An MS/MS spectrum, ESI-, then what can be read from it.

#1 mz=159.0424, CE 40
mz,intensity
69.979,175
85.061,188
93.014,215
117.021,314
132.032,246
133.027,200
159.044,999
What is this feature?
Ion C6H3N6-, likely [M-H]- of C6H4N6; structure open. It comes off at 575 s.
Candidates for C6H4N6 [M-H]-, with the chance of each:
4-amino-2H-pyrazolo[3,4-d]pyrimidine-3-carbonitrile, N#Cc1[nH]nc2ncnc(N)c12 42%
Nc1nc2ncnc3ncn1c32 8%
5,6-diaminopyrazine-2,3-dicarbonitrile, N#Cc1nc(N)c(N)nc1C#N 7%
none of these 43%

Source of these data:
Instrument: Thermo Orbitrap Exploris 120
Preparation in this study: Colon (25 mg) homogenised in cold 80% methanol, dried, reconstituted; HILIC ( Premier ZHILIC) on Orbitrap Exploris 120, negative ESI, m/z 70-1050, pooled QC runs.
Run type: pooled QC
Sample: material: Colon; chromatography: HILIC; Premier ZHILIC column (2.1 × 100 mm, 1.7 μm)
Data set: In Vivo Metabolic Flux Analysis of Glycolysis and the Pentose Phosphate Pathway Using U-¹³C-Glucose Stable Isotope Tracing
